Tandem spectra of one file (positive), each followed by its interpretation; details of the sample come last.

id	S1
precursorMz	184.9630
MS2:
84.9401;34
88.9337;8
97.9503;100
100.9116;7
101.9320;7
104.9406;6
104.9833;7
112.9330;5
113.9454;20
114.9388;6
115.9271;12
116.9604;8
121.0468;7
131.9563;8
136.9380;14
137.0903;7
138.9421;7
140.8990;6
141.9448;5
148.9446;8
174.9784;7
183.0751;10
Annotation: Reads as inorganic or metal-containing ion. RT = 1.5 min

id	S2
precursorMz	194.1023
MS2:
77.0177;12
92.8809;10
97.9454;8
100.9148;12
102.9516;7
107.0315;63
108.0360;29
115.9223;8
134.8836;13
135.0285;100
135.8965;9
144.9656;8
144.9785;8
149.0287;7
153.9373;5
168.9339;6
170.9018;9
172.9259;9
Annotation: Best ion formula, uncertain: C7H16NO5+. Much of the strong signal is not assigned to this ion. RT = 1.5 min

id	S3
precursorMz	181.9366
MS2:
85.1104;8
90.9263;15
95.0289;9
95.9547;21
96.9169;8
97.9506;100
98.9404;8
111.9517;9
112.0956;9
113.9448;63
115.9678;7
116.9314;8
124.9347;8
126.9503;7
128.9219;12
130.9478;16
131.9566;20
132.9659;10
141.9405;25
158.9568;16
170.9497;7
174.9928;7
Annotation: Reads as inorganic or metal-containing ion. RT = 1.6 min

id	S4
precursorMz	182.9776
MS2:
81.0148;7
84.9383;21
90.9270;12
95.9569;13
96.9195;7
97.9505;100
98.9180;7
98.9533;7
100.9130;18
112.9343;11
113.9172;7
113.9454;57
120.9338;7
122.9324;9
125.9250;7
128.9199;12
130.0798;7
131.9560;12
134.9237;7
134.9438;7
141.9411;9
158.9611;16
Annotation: Reads as inorganic or metal-containing ion. RT = 1.9 min

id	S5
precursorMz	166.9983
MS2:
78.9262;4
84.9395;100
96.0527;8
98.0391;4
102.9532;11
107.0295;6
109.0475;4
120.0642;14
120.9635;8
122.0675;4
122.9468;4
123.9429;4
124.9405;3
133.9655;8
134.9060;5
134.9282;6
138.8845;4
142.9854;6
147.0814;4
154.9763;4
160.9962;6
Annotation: Reads as inorganic or metal-containing ion. RT = 1.9 min

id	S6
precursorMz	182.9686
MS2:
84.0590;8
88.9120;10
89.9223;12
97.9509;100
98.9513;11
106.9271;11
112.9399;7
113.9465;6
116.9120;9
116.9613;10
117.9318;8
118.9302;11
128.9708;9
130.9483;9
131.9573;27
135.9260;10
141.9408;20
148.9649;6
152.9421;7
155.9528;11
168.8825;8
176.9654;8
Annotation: Reads as inorganic or metal-containing ion. RT = 2.0 min

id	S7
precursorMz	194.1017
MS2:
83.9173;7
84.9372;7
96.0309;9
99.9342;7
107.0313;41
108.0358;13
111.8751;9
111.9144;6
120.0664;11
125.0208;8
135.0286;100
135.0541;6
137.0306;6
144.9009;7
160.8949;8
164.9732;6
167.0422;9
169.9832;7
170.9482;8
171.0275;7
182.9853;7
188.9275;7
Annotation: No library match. No formula scored well. Mass differences fit C3H9N to 135.0286. RT = 2.1 min

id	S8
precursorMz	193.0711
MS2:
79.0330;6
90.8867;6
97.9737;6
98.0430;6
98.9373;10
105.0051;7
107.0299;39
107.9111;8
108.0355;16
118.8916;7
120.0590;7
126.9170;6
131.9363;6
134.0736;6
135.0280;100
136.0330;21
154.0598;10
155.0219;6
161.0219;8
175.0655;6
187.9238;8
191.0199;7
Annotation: Best ion formula, uncertain: C7H13O6+. RT = 2.9 min.
Peak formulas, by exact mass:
  135.0280: C4H7O5+ (loss of C3H6O)

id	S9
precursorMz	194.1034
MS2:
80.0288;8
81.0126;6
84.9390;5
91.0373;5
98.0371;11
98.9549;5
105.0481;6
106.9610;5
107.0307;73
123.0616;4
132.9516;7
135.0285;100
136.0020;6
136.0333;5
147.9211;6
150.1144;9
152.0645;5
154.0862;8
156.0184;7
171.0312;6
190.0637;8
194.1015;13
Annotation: Best ion formula, uncertain: C8H12N5O+. A better scan would help confirm this. Much of the strong signal is not assigned to this ion. RT = 3.5 min

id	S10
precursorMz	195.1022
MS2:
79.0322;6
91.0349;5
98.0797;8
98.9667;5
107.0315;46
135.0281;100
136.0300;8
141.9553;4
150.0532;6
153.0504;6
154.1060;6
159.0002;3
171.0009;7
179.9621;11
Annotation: The ion is C11H15O3+. A better scan would help confirm this. Much of the strong signal is not assigned to this ion. RT = 4.2 min

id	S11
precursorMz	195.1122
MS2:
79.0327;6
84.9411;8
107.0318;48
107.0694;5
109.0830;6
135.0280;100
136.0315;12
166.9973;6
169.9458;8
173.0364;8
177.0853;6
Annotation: Best ion formula, uncertain: C10H15N2O2+. A better scan would help confirm this. Much of the strong signal is not assigned to this ion. RT = 4.5 min

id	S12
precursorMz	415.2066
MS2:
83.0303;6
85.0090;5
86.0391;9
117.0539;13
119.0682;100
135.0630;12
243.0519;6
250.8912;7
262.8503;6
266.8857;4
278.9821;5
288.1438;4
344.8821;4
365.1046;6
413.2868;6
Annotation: Best ion formula, uncertain: C22H32NaO6+. A better scan would help confirm this. RT = 5.3 min

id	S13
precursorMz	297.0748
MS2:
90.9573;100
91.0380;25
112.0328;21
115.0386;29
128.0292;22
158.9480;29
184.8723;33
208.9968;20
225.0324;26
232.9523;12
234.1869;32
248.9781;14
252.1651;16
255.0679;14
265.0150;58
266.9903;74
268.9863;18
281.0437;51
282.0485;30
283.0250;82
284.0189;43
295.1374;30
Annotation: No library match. No formula scored well. RT = 6.5 min

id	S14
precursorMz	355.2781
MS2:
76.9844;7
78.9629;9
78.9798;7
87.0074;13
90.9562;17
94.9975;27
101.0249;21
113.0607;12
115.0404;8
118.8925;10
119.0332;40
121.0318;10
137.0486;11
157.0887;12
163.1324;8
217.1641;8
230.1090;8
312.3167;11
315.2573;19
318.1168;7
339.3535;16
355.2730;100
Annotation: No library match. No formula scored well. RT = 6.6 min

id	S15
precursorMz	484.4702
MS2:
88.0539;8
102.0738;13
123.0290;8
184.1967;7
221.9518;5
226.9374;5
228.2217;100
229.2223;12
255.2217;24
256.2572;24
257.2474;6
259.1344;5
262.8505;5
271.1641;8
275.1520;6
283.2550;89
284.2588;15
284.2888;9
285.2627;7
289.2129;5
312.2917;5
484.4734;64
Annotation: Best ion formula, uncertain: C30H62NO3+. A better scan would help confirm this. Much of the strong signal is not assigned to this ion. RT = 6.6 min

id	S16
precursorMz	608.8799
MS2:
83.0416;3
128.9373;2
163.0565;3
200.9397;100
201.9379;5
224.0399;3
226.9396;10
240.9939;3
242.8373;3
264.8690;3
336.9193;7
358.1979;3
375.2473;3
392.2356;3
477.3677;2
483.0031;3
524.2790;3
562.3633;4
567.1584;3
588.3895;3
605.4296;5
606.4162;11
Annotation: Reads as salt cluster ion (C7H9N2O18Na7K+). A better scan would help confirm this. RT = 6.7 min

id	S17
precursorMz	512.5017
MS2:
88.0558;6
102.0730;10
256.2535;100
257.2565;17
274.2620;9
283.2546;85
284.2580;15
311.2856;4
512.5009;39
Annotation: Best ion formula, uncertain: C32H66NO3+. A better scan would help confirm this. Much of the strong signal is not assigned to this ion. RT = 6.7 min

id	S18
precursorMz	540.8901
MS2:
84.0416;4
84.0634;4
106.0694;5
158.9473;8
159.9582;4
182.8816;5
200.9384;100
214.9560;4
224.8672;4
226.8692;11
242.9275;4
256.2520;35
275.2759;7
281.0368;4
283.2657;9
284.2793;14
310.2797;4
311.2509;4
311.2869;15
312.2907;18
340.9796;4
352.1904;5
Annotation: Reads as inorganic or metal-containing ion. A better scan would help confirm this. RT = 6.7 min

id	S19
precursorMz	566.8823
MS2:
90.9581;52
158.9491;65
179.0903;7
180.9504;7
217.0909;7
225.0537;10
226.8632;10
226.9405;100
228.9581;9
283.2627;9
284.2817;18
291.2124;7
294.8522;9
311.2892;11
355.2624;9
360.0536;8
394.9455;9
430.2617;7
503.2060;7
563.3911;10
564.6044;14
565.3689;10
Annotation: Reads as inorganic or metal-containing ion. A better scan would help confirm this. RT = 6.8 min

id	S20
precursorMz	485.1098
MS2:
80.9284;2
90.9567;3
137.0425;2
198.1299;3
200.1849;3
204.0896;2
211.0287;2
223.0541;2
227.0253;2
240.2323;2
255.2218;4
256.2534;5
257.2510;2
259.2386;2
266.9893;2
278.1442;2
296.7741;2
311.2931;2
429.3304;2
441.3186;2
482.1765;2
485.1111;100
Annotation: Best ion formula, uncertain: C23H21F3N2NaO3S+. Another ion of the same compound would help confirm this. RT = 6.8 min

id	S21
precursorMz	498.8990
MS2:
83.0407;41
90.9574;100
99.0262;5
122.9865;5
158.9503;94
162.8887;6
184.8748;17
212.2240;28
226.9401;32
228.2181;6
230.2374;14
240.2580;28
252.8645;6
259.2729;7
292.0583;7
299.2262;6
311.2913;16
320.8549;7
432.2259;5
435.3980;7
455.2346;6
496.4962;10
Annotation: Reads as inorganic or metal-containing ion. RT = 6.9 min

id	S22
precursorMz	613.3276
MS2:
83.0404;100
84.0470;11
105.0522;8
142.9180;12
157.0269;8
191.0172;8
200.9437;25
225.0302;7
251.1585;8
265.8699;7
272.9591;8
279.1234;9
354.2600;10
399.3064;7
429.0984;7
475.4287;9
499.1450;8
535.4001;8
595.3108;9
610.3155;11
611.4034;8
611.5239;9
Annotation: Best ion formula, uncertain: C34H37N12+. A better scan would help confirm this. Much of the strong signal is not assigned to this ion. RT = 6.9 min

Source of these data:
Acquired on: maXis
Method: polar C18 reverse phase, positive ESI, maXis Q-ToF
Run type: blank
Title: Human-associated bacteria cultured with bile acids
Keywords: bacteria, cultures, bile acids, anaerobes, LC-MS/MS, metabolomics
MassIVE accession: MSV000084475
